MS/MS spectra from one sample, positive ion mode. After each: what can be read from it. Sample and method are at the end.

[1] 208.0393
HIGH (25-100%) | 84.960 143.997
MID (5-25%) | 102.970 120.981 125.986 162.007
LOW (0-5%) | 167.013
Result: Reads as calcium adduct ion (CaC7H10N3O2+). Eluted at 9.2 min.

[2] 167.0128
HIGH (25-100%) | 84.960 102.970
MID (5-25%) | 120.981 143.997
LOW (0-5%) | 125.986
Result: Likely inorganic or metal-containing ion. Eluted at 9.2 min.

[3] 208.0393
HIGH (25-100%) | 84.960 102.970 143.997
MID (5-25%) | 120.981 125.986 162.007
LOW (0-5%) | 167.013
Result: Reads as calcium adduct ion (CaC7H10N3O2+). Eluted at 9.3 min.

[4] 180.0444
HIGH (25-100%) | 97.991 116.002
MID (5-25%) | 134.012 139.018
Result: Reads as calcium adduct ion (CaC6H10N3O+). Eluted at 9.3 min.

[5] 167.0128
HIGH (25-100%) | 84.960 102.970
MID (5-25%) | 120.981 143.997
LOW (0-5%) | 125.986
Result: Likely inorganic or metal-containing ion. Eluted at 9.3 min.

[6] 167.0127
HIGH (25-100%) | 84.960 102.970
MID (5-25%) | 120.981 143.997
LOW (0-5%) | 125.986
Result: Likely inorganic or metal-containing ion. Eluted at 9.4 min.

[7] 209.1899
HIGH (25-100%) | 84.960 95.086 [C7H11+] 125.096 [C8H13O+] 135.117 [C10H15+] 153.127 [C10H17O+] 209.190 [C14H25O+ (precursor)]
MID (5-25%) | 83.086 [C6H11+] 85.101 [C6H13+] 107.086 [C8H11+] 109.101 [C8H13+] 111.080 [C7H11O+] 121.101 [C9H13+] 143.997 167.143 [C11H19O+]
Result: Composition C14H25O+; not identified further. Eluted at 9.4 min.
Ranked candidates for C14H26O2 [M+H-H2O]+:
  2,4,7,9-Tetramethyl-5-decyne-4,7-diol, CC(C)CC(C)(O)C#CC(C)(O)CC(C)C (30%)
  none of these (70%)

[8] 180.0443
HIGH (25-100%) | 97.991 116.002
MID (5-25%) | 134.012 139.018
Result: Reads as calcium adduct ion (CaC6H10N3O+). Eluted at 9.4 min.

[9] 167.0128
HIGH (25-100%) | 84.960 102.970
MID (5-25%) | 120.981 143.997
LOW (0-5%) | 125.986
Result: Likely inorganic or metal-containing ion. Eluted at 9.5 min.

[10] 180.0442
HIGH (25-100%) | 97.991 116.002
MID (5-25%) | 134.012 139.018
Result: Reads as calcium adduct ion (CaC6H10N3O+). Eluted at 9.6 min.

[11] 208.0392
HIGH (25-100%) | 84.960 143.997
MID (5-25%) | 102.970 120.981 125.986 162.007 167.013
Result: Reads as calcium adduct ion (CaC7H10N3O2+). Eluted at 9.6 min.

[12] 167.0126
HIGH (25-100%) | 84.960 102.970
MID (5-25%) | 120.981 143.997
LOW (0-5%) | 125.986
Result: Likely inorganic or metal-containing ion. Eluted at 9.6 min.

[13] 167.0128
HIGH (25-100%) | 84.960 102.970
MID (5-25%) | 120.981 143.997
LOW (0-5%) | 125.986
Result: Likely inorganic or metal-containing ion. Eluted at 9.7 min.

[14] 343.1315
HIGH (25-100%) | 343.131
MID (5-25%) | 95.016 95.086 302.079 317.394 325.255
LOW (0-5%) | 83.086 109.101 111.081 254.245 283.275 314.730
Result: By mass alone: 111.081 C7H11O+, 109.101 C8H13+, 95.086 C7H11+, 83.086 C6H11+. No formula scored well. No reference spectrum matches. Eluted at 9.7 min.

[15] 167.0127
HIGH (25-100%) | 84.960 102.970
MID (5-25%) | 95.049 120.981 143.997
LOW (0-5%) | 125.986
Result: Likely inorganic or metal-containing ion. Eluted at 9.8 min.

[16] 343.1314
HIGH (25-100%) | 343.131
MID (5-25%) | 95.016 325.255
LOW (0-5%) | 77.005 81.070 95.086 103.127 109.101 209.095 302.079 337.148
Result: By mass alone: 109.101 C8H13+, 95.086 C7H11+, 81.070 C6H9+. No formula scored well. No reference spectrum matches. Eluted at 9.8 min.

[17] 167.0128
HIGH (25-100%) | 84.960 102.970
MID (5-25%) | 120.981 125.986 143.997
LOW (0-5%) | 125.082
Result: Likely inorganic or metal-containing ion. Eluted at 10.0 min.

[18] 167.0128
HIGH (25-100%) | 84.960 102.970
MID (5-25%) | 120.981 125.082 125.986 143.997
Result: Likely inorganic or metal-containing ion. Eluted at 10.0 min.

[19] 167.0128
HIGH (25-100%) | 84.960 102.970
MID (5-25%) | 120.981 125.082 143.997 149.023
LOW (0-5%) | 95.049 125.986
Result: Likely inorganic or metal-containing ion. Eluted at 10.1 min.

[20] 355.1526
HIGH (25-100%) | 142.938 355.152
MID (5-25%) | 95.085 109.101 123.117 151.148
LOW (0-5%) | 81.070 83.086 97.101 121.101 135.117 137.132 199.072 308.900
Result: Ion formula probably C21H23O5+. May be an in-source fragment. Eluted at 10.4 min.

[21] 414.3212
HIGH (25-100%) | 89.060 121.065 [C8H9O+] 165.091 [C10H13O2+] 271.154 [C14H23O5+]
MID (5-25%) | 85.101 [C6H13+] 93.070 [C7H9+] 109.101 [C8H13+] 133.086 177.112 183.102 [C10H15O3+] 209.117 [C12H17O3+] 338.338 346.241 397.294 [C23H41O5+]
Result: Ion C23H44NO5+, likely [M+NH4]+ of C23H40O5; structure open. Eluted at 10.7 min.
Ranked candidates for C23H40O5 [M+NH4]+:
  CCCCCCC(C)(C)c1ccc(OCCOCCOCCOCCO)cc1 (30%)
  none of these (70%)

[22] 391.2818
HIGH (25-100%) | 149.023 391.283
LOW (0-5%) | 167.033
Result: Ion formula probably C22H40NaO4+. Eluted at 10.8 min.

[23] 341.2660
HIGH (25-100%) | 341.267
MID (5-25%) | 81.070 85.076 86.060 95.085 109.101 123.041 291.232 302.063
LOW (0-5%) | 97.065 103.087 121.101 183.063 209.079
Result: Composition C18H38NaO4+; not identified further. Another ion of the same compound would help confirm this. Eluted at 11.0 min.

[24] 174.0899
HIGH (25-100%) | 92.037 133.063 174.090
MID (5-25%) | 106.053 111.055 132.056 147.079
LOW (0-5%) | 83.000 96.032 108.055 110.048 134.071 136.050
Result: By mass alone: 132.056 C7H6N3+. No formula scored well. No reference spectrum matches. Eluted at 11.0 min.

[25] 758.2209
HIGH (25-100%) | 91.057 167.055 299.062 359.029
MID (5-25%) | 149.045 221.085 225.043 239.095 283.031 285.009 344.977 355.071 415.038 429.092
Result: Likely siloxane background ion. Eluted at 11.0 min.

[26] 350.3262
HIGH (25-100%) | 89.060 151.097 [C6H15O4+]
MID (5-25%) | 85.101 [C6H13+] 133.086 333.303
LOW (0-5%) | 107.070
Result: [M+NH4]+ of C19H40O4; a weak lead is 2-[2-(2-tridecoxyethoxy)ethoxy]ethanol, CCCCCCCCCCCCCOCCOCCOCCO or something close to it. Likely class: Organooxygen compounds. Eluted at 11.0 min.
Ranked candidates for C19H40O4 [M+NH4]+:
  2-[2-(2-tridecoxyethoxy)ethoxy]ethanol, CCCCCCCCCCCCCOCCOCCOCCO (57%)
  none of these (43%)

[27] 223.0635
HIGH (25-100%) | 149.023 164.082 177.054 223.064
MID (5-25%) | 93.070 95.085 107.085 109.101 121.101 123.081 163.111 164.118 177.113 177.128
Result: By mass alone: 107.085 C8H11+, 95.085 C7H11+, 93.070 C7H9+. No formula scored well. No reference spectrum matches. Eluted at 11.0 min.

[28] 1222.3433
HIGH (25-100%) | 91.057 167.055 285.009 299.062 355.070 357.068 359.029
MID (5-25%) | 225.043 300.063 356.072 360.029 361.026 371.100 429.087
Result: Likely siloxane background ion. Eluted at 11.1 min.

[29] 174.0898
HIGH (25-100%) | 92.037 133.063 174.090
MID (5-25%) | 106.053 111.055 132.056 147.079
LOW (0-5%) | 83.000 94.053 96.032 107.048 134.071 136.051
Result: By mass alone: 134.071 C7H8N3+, 132.056 C7H6N3+. No formula scored well. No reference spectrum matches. Eluted at 11.1 min.

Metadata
Source given for the study: environmental samples
Instrument: Q Exactive
Material: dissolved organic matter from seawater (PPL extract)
Extract: solid phase extraction (PPL), methanol
Method: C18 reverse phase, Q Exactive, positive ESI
Data set: Lab ETNP 2017 and 2018
